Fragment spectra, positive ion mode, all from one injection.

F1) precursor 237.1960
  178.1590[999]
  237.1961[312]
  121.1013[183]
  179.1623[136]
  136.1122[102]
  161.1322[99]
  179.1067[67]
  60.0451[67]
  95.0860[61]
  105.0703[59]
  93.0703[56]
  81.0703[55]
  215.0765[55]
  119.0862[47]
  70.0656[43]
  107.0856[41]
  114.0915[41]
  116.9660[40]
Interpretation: Tentative composition C14H25N2O+. Observed at 2.5 min.
Fragment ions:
  60.0451 C2H6NO+
  70.0656 C4H8N+
  81.0703 C6H9+
  93.0703 C7H9+
  95.0860 C7H11+
  105.0703 C8H9+
  107.0856 C8H11+
  114.0915 C6H12NO+
  119.0862 C9H11+
  136.1122 C9H14N+
  178.1590 C12H20N+
  237.1961 C14H25N2O+ (precursor)

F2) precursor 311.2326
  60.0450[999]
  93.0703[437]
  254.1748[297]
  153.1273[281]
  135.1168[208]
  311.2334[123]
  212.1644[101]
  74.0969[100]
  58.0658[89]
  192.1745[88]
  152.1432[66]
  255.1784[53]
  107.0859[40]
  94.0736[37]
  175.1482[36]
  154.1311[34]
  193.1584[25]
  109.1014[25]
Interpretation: Tentative composition C17H31N2O3+. Another ion of the same compound would help confirm this. Observed at 2.0 min.
Fragment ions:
  58.0658 C3H8N+
  60.0450 C2H6NO+
  74.0969 C4H12N+
  93.0703 C7H9+
  107.0859 C8H11+
  152.1432 C10H18N+
  153.1273 C10H17O+
  192.1745 C13H22N+
  212.1644 C12H22NO2+
  254.1748 C14H24NO3+
  311.2334 C17H31N2O3+ (precursor)

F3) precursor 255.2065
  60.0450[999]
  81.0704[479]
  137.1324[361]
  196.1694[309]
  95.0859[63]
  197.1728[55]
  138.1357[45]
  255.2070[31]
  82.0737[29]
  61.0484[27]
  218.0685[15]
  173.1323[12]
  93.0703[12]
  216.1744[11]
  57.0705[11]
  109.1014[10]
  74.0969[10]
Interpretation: Tentative composition C14H27N2O2+. Another ion of the same compound would help confirm this. Observed at 2.7 min.
Fragment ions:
  60.0450 C2H6NO+
  81.0704 C6H9+
  95.0859 C7H11+
  137.1324 C10H17+
  196.1694 C12H22NO+
  255.2070 C14H27N2O2+ (precursor)

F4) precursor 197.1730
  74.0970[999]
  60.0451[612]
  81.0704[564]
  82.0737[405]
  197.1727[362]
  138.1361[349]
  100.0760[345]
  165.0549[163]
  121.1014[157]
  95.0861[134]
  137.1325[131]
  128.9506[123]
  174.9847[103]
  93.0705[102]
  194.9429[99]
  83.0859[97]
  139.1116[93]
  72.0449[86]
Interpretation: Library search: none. No confident formula. Observed at 2.4 min.

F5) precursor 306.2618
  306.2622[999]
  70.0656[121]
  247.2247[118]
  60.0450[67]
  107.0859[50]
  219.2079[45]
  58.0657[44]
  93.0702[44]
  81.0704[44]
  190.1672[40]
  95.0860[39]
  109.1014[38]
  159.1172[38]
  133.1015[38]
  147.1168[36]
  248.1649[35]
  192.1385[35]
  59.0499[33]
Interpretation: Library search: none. No confident formula. By mass alone: 95.0860 C7H11+, 93.0702 C7H9+, 81.0704 C6H9+, 70.0656 C4H8N+. Observed at 2.7 min.

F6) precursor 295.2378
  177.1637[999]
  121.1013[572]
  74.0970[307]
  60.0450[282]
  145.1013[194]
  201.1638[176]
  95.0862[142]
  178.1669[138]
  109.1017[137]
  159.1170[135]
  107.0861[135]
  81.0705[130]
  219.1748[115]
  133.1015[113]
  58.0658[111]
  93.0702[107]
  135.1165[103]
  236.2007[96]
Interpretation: Tentative composition C17H31N2O2+. Another ion of the same compound would help confirm this. Observed at 2.8 min.
Fragment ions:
  58.0658 C3H8N+
  60.0450 C2H6NO+
  74.0970 C4H12N+
  81.0705 C6H9+
  93.0702 C7H9+
  95.0862 C7H11+
  107.0861 C8H11+
  109.1017 C8H13+
  177.1637 C13H21+
  201.1638 C15H21+
  219.1748 C15H23O+
  236.2007 C15H26NO+

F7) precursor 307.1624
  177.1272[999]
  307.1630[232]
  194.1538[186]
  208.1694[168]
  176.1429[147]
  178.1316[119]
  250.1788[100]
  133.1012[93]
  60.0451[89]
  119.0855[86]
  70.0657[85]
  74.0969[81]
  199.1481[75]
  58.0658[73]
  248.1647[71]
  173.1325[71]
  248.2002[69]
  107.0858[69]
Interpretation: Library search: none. No confident formula. By mass alone: 119.0855 C9H11+, 107.0858 C8H11+, 74.0969 C4H12N+. Observed at 2.0 min.

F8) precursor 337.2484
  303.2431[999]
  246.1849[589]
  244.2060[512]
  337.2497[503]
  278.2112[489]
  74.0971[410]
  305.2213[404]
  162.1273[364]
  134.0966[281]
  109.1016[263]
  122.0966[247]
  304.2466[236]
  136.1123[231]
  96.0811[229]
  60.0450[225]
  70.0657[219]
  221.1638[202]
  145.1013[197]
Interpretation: Tentative composition C19H33N2O3+. Observed at 2.2 min.
Fragment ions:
  60.0450 C2H6NO+
  70.0657 C4H8N+
  74.0971 C4H12N+
  96.0811 C6H10N+
  109.1016 C8H13+
  122.0966 C8H12N+
  134.0966 C9H12N+
  136.1123 C9H14N+
  162.1273 C11H16N+
  244.2060 C17H26N+
  246.1849 C16H24NO+
  278.2112 C17H28NO2+
  337.2497 C19H33N2O3+ (precursor)

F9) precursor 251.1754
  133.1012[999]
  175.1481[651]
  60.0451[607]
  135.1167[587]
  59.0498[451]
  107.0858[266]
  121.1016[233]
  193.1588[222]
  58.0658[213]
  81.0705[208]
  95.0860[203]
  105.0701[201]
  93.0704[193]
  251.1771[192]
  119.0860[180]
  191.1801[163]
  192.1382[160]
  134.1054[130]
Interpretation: C14H23N2O2+; most likely C14H22N2O2 as [M+H]+. No structure assigned. Observed at 2.3 min.
Fragment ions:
  58.0658 C3H8N+
  59.0498 C3H7O+
  60.0451 C2H6NO+
  81.0705 C6H9+
  93.0704 C7H9+
  95.0860 C7H11+
  105.0701 C8H9+
  107.0858 C8H11+
  119.0860 C9H11+
  175.1481 C13H19+
  192.1382 C12H18NO+
  193.1588 C13H21O+
  251.1771 C14H23N2O2+ (precursor)

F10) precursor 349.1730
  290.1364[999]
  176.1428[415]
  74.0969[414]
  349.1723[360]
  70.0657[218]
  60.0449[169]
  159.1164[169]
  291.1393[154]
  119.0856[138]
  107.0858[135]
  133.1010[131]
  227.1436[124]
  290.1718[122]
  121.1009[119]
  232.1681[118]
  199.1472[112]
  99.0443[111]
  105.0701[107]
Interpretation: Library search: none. No confident formula. By mass alone: 119.0856 C9H11+, 107.0858 C8H11+, 105.0701 C8H9+, 99.0443 C5H7O2+, 74.0969 C4H12N+, 70.0657 C4H8N+. Observed at 2.2 min.

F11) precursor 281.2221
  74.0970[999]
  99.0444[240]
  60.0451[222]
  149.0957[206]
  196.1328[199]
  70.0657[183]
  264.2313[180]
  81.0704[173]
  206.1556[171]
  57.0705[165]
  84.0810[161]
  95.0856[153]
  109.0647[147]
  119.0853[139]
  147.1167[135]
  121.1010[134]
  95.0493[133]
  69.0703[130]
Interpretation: Tentative composition C16H29N2O2+. Another ion of the same compound would help confirm this. Observed at 2.2 min.
Fragment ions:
  57.0705 C4H9+
  60.0451 C2H6NO+
  69.0703 C5H9+
  70.0657 C4H8N+
  74.0970 C4H12N+
  81.0704 C6H9+
  84.0810 C5H10N+
  95.0493 C6H7O+
  95.0856 C7H11+
  99.0444 C5H7O2+
  109.0647 C7H9O+
  119.0853 C9H11+
  149.0957 C10H13O+
  196.1328 C11H18NO2+

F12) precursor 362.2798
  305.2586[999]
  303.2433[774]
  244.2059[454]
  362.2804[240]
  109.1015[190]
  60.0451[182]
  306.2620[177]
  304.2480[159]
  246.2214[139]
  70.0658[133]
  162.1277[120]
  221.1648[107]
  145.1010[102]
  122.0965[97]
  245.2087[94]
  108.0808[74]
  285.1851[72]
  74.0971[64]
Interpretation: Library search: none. Candidate ion formulas, none certain: C21H36N3O2+ (70% of fragment height). By mass alone: 162.1277 C11H16N+, 122.0965 C8H12N+, 109.1015 C8H13+, 108.0808 C7H10N+. Observed at 2.0 min.

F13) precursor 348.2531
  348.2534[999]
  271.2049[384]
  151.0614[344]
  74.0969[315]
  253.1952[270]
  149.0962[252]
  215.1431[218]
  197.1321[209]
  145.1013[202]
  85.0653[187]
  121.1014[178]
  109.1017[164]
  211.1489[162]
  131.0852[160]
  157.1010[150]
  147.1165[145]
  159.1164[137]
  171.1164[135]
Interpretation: Composition C21H34NO3+; not identified further. Observed at 2.5 min.
Fragment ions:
  85.0653 C5H9O+
  109.1017 C8H13+
  149.0962 C10H13O+
  215.1431 C15H19O+
  253.1952 C19H25+
  348.2534 C21H34NO3+ (precursor)

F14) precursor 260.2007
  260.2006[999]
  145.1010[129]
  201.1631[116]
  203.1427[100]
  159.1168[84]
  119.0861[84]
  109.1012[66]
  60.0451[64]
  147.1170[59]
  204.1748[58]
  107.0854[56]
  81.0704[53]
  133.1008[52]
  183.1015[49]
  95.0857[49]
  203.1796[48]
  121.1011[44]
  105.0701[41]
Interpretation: Tentative composition C17H26NO+. Observed at 2.8 min.
Fragment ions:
  60.0451 C2H6NO+
  81.0704 C6H9+
  95.0857 C7H11+
  105.0701 C8H9+
  107.0854 C8H11+
  109.1012 C8H13+
  119.0861 C9H11+
  201.1631 C15H21+
  203.1427 C14H19O+
  203.1796 C15H23+
  204.1748 C14H22N+
  260.2006 C17H26NO+ (precursor)

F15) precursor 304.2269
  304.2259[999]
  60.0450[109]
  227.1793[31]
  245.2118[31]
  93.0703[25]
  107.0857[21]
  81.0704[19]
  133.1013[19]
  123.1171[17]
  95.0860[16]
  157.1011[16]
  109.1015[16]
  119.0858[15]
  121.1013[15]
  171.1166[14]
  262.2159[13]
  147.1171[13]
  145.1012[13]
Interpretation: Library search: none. No confident formula. Precursor loses C2H2O to 262.2159. By mass alone: 119.0858 C9H11+, 109.1015 C8H13+, 107.0857 C8H11+, 95.0860 C7H11+, 93.0703 C7H9+, 81.0704 C6H9+. Observed at 2.6 min.

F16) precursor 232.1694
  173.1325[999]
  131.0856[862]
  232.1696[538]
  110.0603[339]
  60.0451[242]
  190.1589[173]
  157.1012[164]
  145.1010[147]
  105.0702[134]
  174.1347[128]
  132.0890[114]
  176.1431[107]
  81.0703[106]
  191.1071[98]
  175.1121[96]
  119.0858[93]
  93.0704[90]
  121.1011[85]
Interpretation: Tentative composition C15H22NO+. Observed at 2.8 min.
Fragment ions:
  60.0451 C2H6NO+
  81.0703 C6H9+
  93.0704 C7H9+
  105.0702 C8H9+
  110.0603 C6H8NO+
  119.0858 C9H11+
  175.1121 C12H15O+
  176.1431 C12H18N+
  190.1589 C13H20N+
  232.1696 C15H22NO+ (precursor)

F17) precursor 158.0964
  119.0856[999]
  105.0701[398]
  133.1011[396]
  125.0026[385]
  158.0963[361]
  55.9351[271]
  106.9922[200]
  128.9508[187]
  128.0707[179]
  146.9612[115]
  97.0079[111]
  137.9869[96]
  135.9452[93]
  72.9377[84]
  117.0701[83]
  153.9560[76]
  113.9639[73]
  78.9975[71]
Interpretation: Tentative composition C11H12N+. Much of the strong signal is not assigned to this ion. Observed at 2.1 min.

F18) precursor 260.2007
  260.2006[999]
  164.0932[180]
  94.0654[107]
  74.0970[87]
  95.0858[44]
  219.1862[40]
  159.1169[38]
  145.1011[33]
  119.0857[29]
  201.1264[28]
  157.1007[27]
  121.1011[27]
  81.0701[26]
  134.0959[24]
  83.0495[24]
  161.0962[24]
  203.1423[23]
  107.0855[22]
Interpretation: Tentative composition C17H26NO+. Observed at 2.0 min.
Fragment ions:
  74.0970 C4H12N+
  81.0701 C6H9+
  83.0495 C5H7O+
  94.0654 C6H8N+
  95.0858 C7H11+
  107.0855 C8H11+
  119.0857 C9H11+
  134.0959 C9H12N+
  161.0962 C11H13O+
  203.1423 C14H19O+
  260.2006 C17H26NO+ (precursor)

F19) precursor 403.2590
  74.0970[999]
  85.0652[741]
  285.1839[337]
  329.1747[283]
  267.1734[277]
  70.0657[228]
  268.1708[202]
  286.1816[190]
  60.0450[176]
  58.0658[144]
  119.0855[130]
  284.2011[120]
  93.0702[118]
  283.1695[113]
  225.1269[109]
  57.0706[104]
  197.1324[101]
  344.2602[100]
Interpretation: Tentative composition C23H35N2O4+. Another ion of the same compound would help confirm this. Observed at 2.1 min.
Fragment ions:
  57.0706 C4H9+
  58.0658 C3H8N+
  60.0450 C2H6NO+
  70.0657 C4H8N+
  74.0970 C4H12N+
  85.0652 C5H9O+
  93.0702 C7H9+
  119.0855 C9H11+
  197.1324 C15H17+
  225.1269 C16H17O+
  268.1708 C18H22NO+
  283.1695 C19H23O2+
  284.2011 C19H26NO+
  329.1747 C20H25O4+

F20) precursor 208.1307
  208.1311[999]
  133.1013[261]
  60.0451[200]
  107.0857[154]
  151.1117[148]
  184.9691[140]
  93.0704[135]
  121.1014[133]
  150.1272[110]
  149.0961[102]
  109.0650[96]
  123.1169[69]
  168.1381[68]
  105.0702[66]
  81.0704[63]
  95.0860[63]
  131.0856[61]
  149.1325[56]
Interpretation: C10H19NNaO2+; most likely C10H19NO2 as [M+Na]+. No structure assigned. Another ion of the same compound would help confirm this. Observed at 2.4 min.
Fragment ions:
  60.0451 C2H6NO+
  81.0704 C6H9+
  93.0704 C7H9+
  95.0860 C7H11+
  105.0702 C8H9+
  107.0857 C8H11+
  109.0650 C7H9O+
  149.0961 C10H13O+
  150.1272 C10H16N+
  151.1117 C10H15O+
  168.1381 C10H18NO+
  208.1311 C10H19NNaO2+ (precursor)

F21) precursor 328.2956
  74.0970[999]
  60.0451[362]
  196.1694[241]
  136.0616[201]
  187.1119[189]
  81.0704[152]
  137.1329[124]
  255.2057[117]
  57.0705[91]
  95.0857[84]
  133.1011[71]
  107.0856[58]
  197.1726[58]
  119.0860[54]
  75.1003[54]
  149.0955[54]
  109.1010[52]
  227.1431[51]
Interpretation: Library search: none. No confident formula. By mass alone: 137.1329 C10H17+, 119.0860 C9H11+, 109.1010 C8H13+, 107.0856 C8H11+, 95.0857 C7H11+, 81.0704 C6H9+. Observed at 2.6 min.

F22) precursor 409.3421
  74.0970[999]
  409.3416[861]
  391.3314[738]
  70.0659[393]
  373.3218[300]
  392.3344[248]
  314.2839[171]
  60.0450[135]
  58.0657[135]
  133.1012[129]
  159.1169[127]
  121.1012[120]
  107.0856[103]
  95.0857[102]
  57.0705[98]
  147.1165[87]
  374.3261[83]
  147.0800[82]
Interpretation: Tentative composition C24H45N2O3+. Observed at 2.8 min.
Fragment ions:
  57.0705 C4H9+
  58.0657 C3H8N+
  60.0450 C2H6NO+
  70.0659 C4H8N+
  74.0970 C4H12N+
  95.0857 C7H11+
  107.0856 C8H11+
  147.0800 C10H11O+
  314.2839 C22H36N+
  373.3218 C24H41N2O+
  391.3314 C24H43N2O2+
  409.3416 C24H45N2O3+ (precursor)

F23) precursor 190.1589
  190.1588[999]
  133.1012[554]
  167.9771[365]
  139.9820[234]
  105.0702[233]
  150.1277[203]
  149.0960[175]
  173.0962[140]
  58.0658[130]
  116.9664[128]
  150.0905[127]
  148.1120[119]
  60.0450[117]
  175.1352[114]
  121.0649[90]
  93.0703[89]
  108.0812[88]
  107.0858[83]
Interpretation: C13H20N+; most likely C13H19N as [M+H]+. No structure assigned. Observed at 2.6 min.
Fragment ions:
  58.0658 C3H8N+
  93.0703 C7H9+
  105.0702 C8H9+
  107.0858 C8H11+
  108.0812 C7H10N+
  148.1120 C10H14N+
  150.1277 C10H16N+
  175.1352 C12H17N+•
  190.1588 C13H20N+ (precursor)

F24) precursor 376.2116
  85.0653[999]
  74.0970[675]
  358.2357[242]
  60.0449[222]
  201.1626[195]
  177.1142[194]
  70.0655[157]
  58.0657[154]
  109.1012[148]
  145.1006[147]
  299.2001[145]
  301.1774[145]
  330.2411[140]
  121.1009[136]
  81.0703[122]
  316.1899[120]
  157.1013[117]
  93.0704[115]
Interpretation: Tentative composition C21H30NO5+. Observed at 2.1 min.
Fragment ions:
  58.0657 C3H8N+
  60.0449 C2H6NO+
  70.0655 C4H8N+
  74.0970 C4H12N+
  81.0703 C6H9+
  85.0653 C5H9O+
  93.0704 C7H9+
  109.1012 C8H13+
  299.2001 C20H27O2+

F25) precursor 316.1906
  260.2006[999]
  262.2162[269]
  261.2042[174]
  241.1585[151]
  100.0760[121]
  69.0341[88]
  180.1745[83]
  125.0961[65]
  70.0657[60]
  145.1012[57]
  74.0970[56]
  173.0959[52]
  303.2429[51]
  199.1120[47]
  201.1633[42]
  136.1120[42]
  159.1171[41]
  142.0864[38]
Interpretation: Tentative composition C19H26NO3+. Observed at 2.4 min.
Fragment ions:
  69.0341 C4H5O+
  70.0657 C4H8N+
  74.0970 C4H12N+
  100.0760 C5H10NO+
  125.0961 C8H13O+
  136.1120 C9H14N+
  173.0959 C12H13O+
  180.1745 C12H22N+
  199.1120 C14H15O+
  201.1633 C15H21+
  241.1585 C17H21O+
  260.2006 C17H26NO+

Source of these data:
Source given for the study: environmental samples
MS platform: Q Exactive HF
Preparation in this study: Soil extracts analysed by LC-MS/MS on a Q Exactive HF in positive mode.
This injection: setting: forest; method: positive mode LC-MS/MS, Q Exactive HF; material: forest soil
Data set: Tuebingen Forest Soil Meta-Metabolome
